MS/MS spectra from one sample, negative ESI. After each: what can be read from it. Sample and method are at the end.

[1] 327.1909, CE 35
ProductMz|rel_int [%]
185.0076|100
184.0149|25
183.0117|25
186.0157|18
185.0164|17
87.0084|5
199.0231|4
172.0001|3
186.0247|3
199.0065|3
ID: Best ion formula, uncertain: C18H29O3S-. What was isolated is the M+2 isotope of that ion. The spectrum may be mixed. tR 57 s.

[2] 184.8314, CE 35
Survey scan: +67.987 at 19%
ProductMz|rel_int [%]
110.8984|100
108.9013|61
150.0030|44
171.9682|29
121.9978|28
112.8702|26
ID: Reads as inorganic or metal-containing ion. tR 31 s.

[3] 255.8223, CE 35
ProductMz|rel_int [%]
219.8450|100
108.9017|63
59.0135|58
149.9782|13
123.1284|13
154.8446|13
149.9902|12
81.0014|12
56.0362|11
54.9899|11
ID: Neutral losses: HCl to 219.8450. No confident formula. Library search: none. The spectrum may be mixed. tR 8 s.

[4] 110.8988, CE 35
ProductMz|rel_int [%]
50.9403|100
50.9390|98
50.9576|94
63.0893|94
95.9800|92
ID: Reads as inorganic or metal-containing ion. tR 39 s.

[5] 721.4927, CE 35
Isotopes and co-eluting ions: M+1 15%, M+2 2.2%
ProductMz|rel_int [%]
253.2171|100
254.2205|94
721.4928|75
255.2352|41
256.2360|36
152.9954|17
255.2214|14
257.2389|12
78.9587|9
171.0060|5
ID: Composition C38H72O10P-; not identified further. What was isolated is the M+2 isotope of that ion. tR 58 s.

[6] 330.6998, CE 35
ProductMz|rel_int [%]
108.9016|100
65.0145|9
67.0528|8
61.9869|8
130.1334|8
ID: Reads as inorganic or metal-containing ion. This scan alone may not settle the call. tR 49 s.

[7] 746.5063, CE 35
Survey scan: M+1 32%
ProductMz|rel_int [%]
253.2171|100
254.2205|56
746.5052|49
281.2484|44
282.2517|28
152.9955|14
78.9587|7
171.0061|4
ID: Best ion formula, uncertain: C40H74O10P-. tR 57 s.

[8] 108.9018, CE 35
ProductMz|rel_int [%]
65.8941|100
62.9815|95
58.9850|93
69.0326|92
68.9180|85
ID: Reads as inorganic or metal-containing ion. tR 7 s.

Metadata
Source: Vibrio cholerae
Mass spectrometer: Thermo Fusion Orbitrap
Strain: N16961 background
Material: bacterial cells
Method: hilic neg
Sample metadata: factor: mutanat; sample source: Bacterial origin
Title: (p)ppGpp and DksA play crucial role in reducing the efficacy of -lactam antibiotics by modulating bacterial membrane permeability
